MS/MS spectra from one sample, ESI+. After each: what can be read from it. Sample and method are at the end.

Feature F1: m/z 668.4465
196.087|255 "C12H10N3+"
210.084|999
214.081|132 "C8H12N3O4+"
228.107|303 "C7H18NO7+"
441.324|138 "C28H43NO3+•"
455.329|72 "C21H47N2O8+"
459.317|122
473.329|43
482.403|108
541.384|261 "C29H53N2O7+ (C6H9NO2 lost)"
554.472|43
555.393|124
639.679|54
640.492|226
649.667|41
650.445|228
651.482|41
Assignment: Tentatively CCC(C)C1C(=O)OC(C(C)C)C(=O)N(C)C(CC(C)C)C(=O)OC(C(C)C)C(=O)N(C)C(C(C)C)C(=O)OC(C(C)C)C(=O)N1C or a related isomer (C35H61N3O9, [M+H]+). Likely class: Peptidomimetics. This scan alone may not settle the call. Estimated probability 0.52. RT 6.8 min.
Chance of each structure for C35H61N3O9 [M+H]+: Enniatin A1, CCC(C)C1C(=O)OC(C(C)C)C(=O)N(C)C(C(C)CC)C(=O)OC(C(C)C)C(=O)N(C)C(C(C)C)C(=O)OC(C(C)C)C(=O)N1C 0.30; CCC(C)C1C(=O)OC(C(C)C)C(=O)N(C)C(CC(C)C)C(=O)OC(C(C)C)C(=O)N(C)C(C(C)C)C(=O)OC(C(C)C)C(=O)N1C 0.06; Enniatin E, CCC(C)C1C(=O)OC(C(C)C)C(=O)N(C)C(C(C)C)C(=O)OC(C(C)C)C(=O)N(C)C(CC(C)C)C(=O)OC(C(C)C)C(=O)N1C 0.03; CCC(C)C1C(=O)OC(C(C)C)C(=O)N(C)C(C(C)C)C(=O)OC(C(C)C)C(=O)N(C)C(C(C)C)C(=O)OC(CC(C)C)C(=O)N1C 0.03; something else 0.58

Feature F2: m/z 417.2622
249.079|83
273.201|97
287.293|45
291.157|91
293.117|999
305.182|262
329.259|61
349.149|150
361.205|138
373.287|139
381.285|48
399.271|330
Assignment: The ion is C25H37O5+. This scan alone may not settle the call. Much of the strong signal is not assigned to this ion. RT 6.8 min.

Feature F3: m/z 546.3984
121.064|323 "C8H9O+"
133.086|999
147.080|129 "C10H11O+"
149.096|55 "C10H13O+"
165.091|451 "C10H13O2+"
177.112|239
191.106|54 "C12H15O2+"
209.117|221 "C12H17O3+"
247.205|495 "C17H27O+"
273.221|56 "C19H29O+"
291.231|830 "C19H31O2+"
315.179|52 "C16H27O6+"
335.257|68
403.231|160 "C20H35O8+ (C9H21N lost)"
529.372|57 "C29H53O8+ (NH3 lost)"
Assignment: Tentatively CCCCCCCCCc1ccc(OCCOCCOCCOCCOCCOCCOCCO)cc1 or a related isomer (C29H52O8, [M+NH4]+). Estimated probability 0.51. RT 6.8 min.
Chance of each structure for C29H52O8 [M+NH4]+: CCCCCCCCCc1ccc(OCCOCCOCCOCCOCCOCCOCCO)cc1 0.21; CCCCCCC(C)(C)c1ccc(OCCOCCOCCOCCOCCOCCOCCO)cc1 0.17; something else 0.62

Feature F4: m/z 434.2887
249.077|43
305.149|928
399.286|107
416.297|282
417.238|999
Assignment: Ion formula probably C25H40NO5+. This scan alone may not settle the call. Much of the strong signal is not assigned to this ion. RT 6.8 min.

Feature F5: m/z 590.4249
121.064|220 "C8H9O+"
131.070|47 "C6H11O3+"
133.086|999
147.080|130 "C10H11O+"
149.096|61 "C10H13O+"
165.090|316 "C10H13O2+"
177.112|231
191.106|46 "C12H15O2+"
209.117|135 "C12H17O3+"
247.205|446 "C17H27O+"
273.220|62 "C19H29O+"
291.231|828 "C19H31O2+"
335.258|48
447.258|58 "C22H39O9+ (C9H21N lost)"
Assignment: Tentatively CCCCCCCCCc1ccc(OCCOCCOCCOCCOCCOCCOCCOCCO)cc1 or a related isomer (C31H56O9, [M+NH4]+). Estimated probability 0.52. RT 6.8 min.
Chance of each structure for C31H56O9 [M+NH4]+: CCCCCCCCCc1ccc(OCCOCCOCCOCCOCCOCCOCCOCCO)cc1 0.32; CCCCCCC(C)(C)c1ccc(OCCOCCOCCOCCOCCOCCOCCOCCO)cc1 0.06; CCC(C)CCC(CC)c1ccc(OCCOCCOCCOCCOCCOCCOCCOCCO)cc1 0.04; CCCCC(CCCC)c1ccc(OCCOCCOCCOCCOCCOCCOCCOCCO)cc1 0.04; CCCCCC(C)(CC)c1ccc(OCCOCCOCCOCCOCCOCCOCCOCCO)cc1 0.03; something else 0.51

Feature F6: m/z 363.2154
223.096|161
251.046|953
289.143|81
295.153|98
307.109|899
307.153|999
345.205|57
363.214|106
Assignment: Likely formula C21H30O5 ([M+H]+, ion C21H31O5+). Much of the strong signal is not assigned to this ion. RT 6.9 min.

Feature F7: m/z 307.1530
217.086|73 "C13H13O3+ (C4H10O2 lost)"
223.096|481 "C12H15O4+ (C5H8O lost)"
235.096|606 "C13H15O4+ (C4H8O lost)"
251.046|999
271.132|98 "C17H19O3+ (2 H2O lost)"
289.143|408 "C17H21O4+ (H2O lost)"
307.153|997 "precursor"
Assignment: Likely formula C17H22O5 ([M+H]+, ion C17H23O5+). Estimated probability 0.85. RT 6.9 min.

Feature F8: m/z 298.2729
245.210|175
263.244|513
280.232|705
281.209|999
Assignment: The ion is C18H36NO2+. Much of the strong signal is not assigned to this ion. RT 6.9 min.

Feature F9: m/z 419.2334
251.046|330 "C12H12O4P+ (C12H24 lost)"
307.109|999 "C16H20O4P+ (C8H16 lost)"
363.172|870 "C20H28O4P+ (C4H8 lost)"
Assignment: Tentatively CC(C)(C)c1ccc(OP(=O)(O)Oc2ccccc2C(C)(C)C)c(C(C)(C)C)c1 or a related isomer (C24H35O4P, [M+H]+). Likely class: Organic phosphoric acids and derivatives. Estimated probability 0.50. RT 6.9 min.
Chance of each structure for C24H35O4P [M+H]+: CC(C)(C)c1ccc(OP(=O)(O)Oc2ccccc2C(C)(C)C)c(C(C)(C)C)c1 0.22; CC(C)(C)c1ccc(OP(=O)(O)Oc2ccc(C(C)(C)C)cc2C(C)(C)C)cc1 (in silico) 0.05; something else 0.73

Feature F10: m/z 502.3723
121.064|460 "C8H9O+"
133.086|999
147.080|118 "C10H11O+"
149.095|47 "C10H13O+"
165.091|676 "C10H13O2+"
177.112|241
209.117|290 "C12H17O3+"
247.205|454 "C17H27O+"
271.153|91 "C14H23O5+"
291.231|796
315.179|67 "C16H27O6+ (C11H25NO lost)"
335.257|46
359.206|453 "C18H31O7+ (C9H21N lost)"
485.346|88 "C27H49O7+ (NH3 lost)"
Assignment: Tentatively CCCCCCCCCc1ccc(OCCOCCOCCOCCOCCOCCO)cc1 or a related isomer (C27H48O7, [M+NH4]+). Likely class: Benzene and substituted derivatives. Estimated probability 0.52. RT 6.9 min.
Chance of each structure for C27H48O7 [M+NH4]+: CCCCCCCCCc1ccc(OCCOCCOCCOCCOCCOCCO)cc1 0.37; CCCCCCC(C)(C)c1ccc(OCCOCCOCCOCCOCCOCCO)cc1 0.29; CCC(C)CCC(CC)c1ccc(OCCOCCOCCOCCOCCOCCO)cc1 0.04; something else 0.30

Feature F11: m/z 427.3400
95.085|172 "C7H11+"
97.101|102 "C7H13+"
107.085|35 "C8H11+"
109.101|138 "C8H13+"
111.116|64 "C8H15+"
115.075|39 "C6H11O2+"
121.101|108 "C9H13+"
123.117|97 "C9H15+"
125.096|70 "C8H13O+"
129.091|38 "C7H13O2+"
135.116|135 "C10H15+"
137.132|53 "C10H17+"
139.111|103 "C9H15O+"
149.132|113 "C11H17+"
153.127|82 "C10H17O+"
163.148|88 "C12H19+"
167.143|68 "C11H19O+"
177.163|58 "C13H21+"
181.158|63 "C12H21O+"
191.179|51 "C14H23+"
195.174|54 "C13H23O+"
205.195|36 "C15H25+"
209.189|41 "C14H25O+"
219.210|35 "C16H27+"
223.205|41 "C15H27O+"
237.221|38 "C16H29O+ (C9H18O4 lost)"
247.096|59
289.288|139 "C21H37+ (C4H10O5 lost)"
303.158|407
307.299|202 "C21H39O+ (C4H8O4 lost)"
317.283|177 "C22H37O+ (C3H10O4 lost)"
335.294|355 "C22H39O2+ (C3H8O3 lost)"
353.304|263 "C22H41O3+ (C3H6O2 lost)"
371.315|149 "C22H43O4+ (C3H4O lost)"
409.331|144 "C25H45O4+ (H2O lost)"
427.341|999 "precursor"
Assignment: Ion formula probably C25H47O5+. Estimated probability 0.80. RT 6.9 min.

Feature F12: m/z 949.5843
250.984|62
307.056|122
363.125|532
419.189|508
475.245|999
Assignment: Ion formula probably C56H87O8P2+. This scan alone may not settle the call. RT 7.0 min.

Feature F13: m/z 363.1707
251.046|999 "C12H12O4P+ (C8H16 lost)"
307.109|942 "C16H20O4P+ (C4H8 lost)"
307.152|48
363.172|257 "precursor"
Assignment: Ion formula probably C20H28O4P+. Likely class: Organic phosphoric acids and derivatives. Estimated probability 0.60. RT 7.0 min.
Chance of each structure for C20H27O4P [M+H]+: bis(4-tert-butylphenyl) hydrogen phosphate, CC(C)(C)c1ccc(OP(=O)(O)Oc2ccc(C(C)(C)C)cc2)cc1 0.17; dibutyl (4-phenylphenyl) phosphate, CCCCOP(=O)(OCCCC)Oc1ccc(-c2ccccc2)cc1 0.06; bis(2-tert-butylphenyl) hydrogen phosphate, CC(C)(C)c1ccccc1OP(=O)(O)Oc1ccccc1C(C)(C)C 0.03; something else 0.74

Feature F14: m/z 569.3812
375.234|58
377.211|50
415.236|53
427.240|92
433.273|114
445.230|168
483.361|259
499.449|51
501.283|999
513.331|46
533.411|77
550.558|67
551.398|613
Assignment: The ion is C35H53O6+. This scan alone may not settle the call. Much of the strong signal is not assigned to this ion. RT 7.0 min.

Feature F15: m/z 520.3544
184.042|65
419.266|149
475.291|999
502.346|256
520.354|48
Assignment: Ion formula probably C30H51NO4P+. This scan alone may not settle the call. Much of the strong signal is not assigned to this ion. RT 7.0 min.

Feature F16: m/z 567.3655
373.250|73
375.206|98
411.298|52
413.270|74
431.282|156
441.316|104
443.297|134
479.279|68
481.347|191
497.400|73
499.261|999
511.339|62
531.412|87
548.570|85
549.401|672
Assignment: The ion is C35H51O6+. This scan alone may not settle the call. Much of the strong signal is not assigned to this ion. RT 7.0 min.

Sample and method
Source given for the study: soil microbial community
MS platform: LTQ Orbitrap Velos Pro
Preparation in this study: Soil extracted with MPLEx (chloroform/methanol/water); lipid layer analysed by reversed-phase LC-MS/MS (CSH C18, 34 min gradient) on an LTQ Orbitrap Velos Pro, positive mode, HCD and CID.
Sample: method: LC-MS/MS positive mode, reversed-phase lipidomics; treatment: rewetting with water to 19% gravimetric water; time: 10 min after wet-up; material: arid grassland soil
Title: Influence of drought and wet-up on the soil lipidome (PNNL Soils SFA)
